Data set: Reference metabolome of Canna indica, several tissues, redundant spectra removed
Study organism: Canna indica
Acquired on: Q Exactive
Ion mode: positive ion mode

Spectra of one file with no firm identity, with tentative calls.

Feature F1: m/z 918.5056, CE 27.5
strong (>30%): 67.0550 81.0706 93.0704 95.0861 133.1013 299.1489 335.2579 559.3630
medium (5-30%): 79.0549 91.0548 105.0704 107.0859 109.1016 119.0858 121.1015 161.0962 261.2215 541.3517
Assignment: Ion C45H76NO18+, likely [M+NH4]+ of C45H72O18; structure open.
Annotated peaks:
67.0550: C5H7+
79.0549: C6H7+
81.0706: C6H9+
91.0548: C7H7+
93.0704: C7H9+
95.0861: C7H11+
105.0704: C8H9+
107.0859: C8H11+
109.1016: C8H13+
119.0858: C9H11+
121.1015: C9H13+
133.1013: C10H13+
161.0962: C11H13O+
261.2215: C18H29O+

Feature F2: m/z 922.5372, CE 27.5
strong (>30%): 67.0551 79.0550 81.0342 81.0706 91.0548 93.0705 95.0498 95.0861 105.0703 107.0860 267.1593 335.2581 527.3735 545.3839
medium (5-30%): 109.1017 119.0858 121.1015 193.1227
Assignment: Small ions: 121.1015 C9H13+, 119.0858 C9H11+, 109.1017 C8H13+, 107.0860 C8H11+, 105.0703 C8H9+, 95.0861 C7H11+, 95.0498 C6H7O+, 93.0705 C7H9+, 91.0548 C7H7+, 81.0706 C6H9+, 81.0342 C5H5O+, 79.0550 C6H7+. Often a marker: 91.0548 (benzyl or tropylium); isomers are possible.

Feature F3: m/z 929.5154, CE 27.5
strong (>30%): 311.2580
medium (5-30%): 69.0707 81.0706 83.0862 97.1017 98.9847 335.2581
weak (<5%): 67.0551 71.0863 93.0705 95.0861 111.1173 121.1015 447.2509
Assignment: Small ions: 97.1017 C7H13+, 83.0862 C6H11+, 81.0706 C6H9+.

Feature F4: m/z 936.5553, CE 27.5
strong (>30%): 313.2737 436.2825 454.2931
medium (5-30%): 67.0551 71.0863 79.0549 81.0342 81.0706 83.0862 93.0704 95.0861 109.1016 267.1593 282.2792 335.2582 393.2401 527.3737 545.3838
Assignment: Small ions: 109.1016 C8H13+, 95.0861 C7H11+, 93.0704 C7H9+, 83.0862 C6H11+, 81.0706 C6H9+, 81.0342 C5H5O+, 79.0549 C6H7+.

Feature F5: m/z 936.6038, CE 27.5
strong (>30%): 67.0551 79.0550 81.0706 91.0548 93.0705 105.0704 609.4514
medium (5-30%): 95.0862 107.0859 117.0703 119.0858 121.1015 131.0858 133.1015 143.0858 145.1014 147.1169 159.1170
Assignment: Ion C51H86NO14+, likely [M+NH4]+ of C51H82O14; structure open.
Annotated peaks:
67.0551: C5H7+
79.0550: C6H7+
81.0706: C6H9+
91.0548: C7H7+
93.0705: C7H9+
95.0862: C7H11+
105.0704: C8H9+
107.0859: C8H11+
117.0703: C9H9+
119.0858: C9H11+
121.1015: C9H13+
131.0858: C10H11+
133.1015: C10H13+
143.0858: C11H11+
145.1014: C11H13+
147.1169: C11H15+
159.1170: C12H15+
Candidates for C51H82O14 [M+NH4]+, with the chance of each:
COC1C=CC(C)C(C(C)C(OC)C(C)CCC(=O)C(C)C(CC(=O)O)OC)OC(=O)C=CC=C(C)CC(OC)CC2=CC(=O)OC(C2)C(C)C(OC)CC(OC)C=CC(C)C(OC)C1 (0.38)
other (0.62)

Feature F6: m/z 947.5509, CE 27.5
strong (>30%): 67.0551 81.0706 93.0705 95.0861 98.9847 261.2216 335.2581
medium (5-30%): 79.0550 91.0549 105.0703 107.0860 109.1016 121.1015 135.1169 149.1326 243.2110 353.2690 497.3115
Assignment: Small ions: 149.1326 C11H17+, 135.1169 C10H15+, 121.1015 C9H13+, 109.1016 C8H13+, 107.0860 C8H11+, 105.0703 C8H9+, 95.0861 C7H11+, 93.0705 C7H9+, 91.0549 C7H7+, 81.0706 C6H9+, 79.0550 C6H7+.

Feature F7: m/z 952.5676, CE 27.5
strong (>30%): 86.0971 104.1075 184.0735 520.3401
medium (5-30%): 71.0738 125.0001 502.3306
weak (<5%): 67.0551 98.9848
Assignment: Small ions: 104.1075 C5H14NO+, 86.0971 C5H12N+. Often a marker: 104.1075 (choline); isomers are possible.

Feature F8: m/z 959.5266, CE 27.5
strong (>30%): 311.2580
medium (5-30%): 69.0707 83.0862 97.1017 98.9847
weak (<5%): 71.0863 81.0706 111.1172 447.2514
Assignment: Small ions: 97.1017 C7H13+, 83.0862 C6H11+.

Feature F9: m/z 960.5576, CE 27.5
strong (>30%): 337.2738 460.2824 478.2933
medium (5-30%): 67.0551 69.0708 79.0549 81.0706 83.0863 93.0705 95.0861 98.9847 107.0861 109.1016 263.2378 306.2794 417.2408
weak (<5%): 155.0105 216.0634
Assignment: Tentative composition C45H88NO16P2+. Likely class: Glycerophospholipids.
Annotated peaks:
67.0551: C5H7+
69.0708: C5H9+
79.0549: C6H7+
81.0706: C6H9+
83.0863: C6H11+
93.0705: C7H9+
95.0861: C7H11+
98.9847: H4O4P+
107.0861: C8H11+
109.1016: C8H13+
155.0105: C3H8O5P+
263.2378: C18H31O+
306.2794: C20H36NO+
417.2408: C21H38O6P+
460.2824: C23H43NO6P+

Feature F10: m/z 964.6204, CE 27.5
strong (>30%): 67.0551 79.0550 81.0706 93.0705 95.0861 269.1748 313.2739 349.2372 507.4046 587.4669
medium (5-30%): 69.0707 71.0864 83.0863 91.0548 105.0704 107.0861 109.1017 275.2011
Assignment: Small ions: 109.1017 C8H13+, 107.0861 C8H11+, 105.0704 C8H9+, 95.0861 C7H11+, 93.0705 C7H9+, 91.0548 C7H7+, 83.0863 C6H11+, 81.0706 C6H9+, 79.0550 C6H7+. Often a marker: 91.0548 (benzyl or tropylium); isomers are possible.

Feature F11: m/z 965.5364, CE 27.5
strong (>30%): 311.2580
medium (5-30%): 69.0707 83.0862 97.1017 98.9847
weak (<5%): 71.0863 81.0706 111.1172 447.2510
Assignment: Tentative composition C44H87O18P2+.

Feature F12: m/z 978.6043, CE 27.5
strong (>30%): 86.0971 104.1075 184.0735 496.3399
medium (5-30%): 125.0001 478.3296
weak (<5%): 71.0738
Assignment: Small ions: 104.1075 C5H14NO+, 86.0971 C5H12N+. Often a marker: 104.1075 (choline); isomers are possible.

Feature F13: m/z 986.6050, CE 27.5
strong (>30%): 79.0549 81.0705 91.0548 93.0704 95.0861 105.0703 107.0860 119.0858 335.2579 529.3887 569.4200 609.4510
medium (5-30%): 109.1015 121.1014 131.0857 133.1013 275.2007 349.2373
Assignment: Small ions: 133.1013 C10H13+, 131.0857 C10H11+, 121.1014 C9H13+, 119.0858 C9H11+, 109.1015 C8H13+, 107.0860 C8H11+, 105.0703 C8H9+, 95.0861 C7H11+, 93.0704 C7H9+, 91.0548 C7H7+, 81.0705 C6H9+, 79.0549 C6H7+. Often a marker: 91.0548 (benzyl or tropylium); isomers are possible.

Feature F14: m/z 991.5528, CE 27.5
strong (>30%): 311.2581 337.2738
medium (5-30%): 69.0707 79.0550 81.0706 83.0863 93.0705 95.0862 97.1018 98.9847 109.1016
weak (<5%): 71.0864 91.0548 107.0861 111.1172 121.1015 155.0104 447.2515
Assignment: Small ions: 109.1016 C8H13+, 97.1018 C7H13+, 95.0862 C7H11+, 93.0705 C7H9+, 83.0863 C6H11+, 81.0706 C6H9+, 79.0550 C6H7+.

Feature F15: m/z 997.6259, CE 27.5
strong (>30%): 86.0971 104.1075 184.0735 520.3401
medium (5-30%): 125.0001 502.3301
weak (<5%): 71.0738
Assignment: Small ions: 104.1075 C5H14NO+, 86.0971 C5H12N+. Often a marker: 104.1075 (choline); isomers are possible.

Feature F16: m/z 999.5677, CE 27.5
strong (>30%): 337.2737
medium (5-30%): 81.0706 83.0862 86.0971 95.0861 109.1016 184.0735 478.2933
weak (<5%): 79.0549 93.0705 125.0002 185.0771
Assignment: Small ions: 109.1016 C8H13+, 95.0861 C7H11+, 86.0971 C5H12N+, 83.0862 C6H11+, 81.0706 C6H9+.
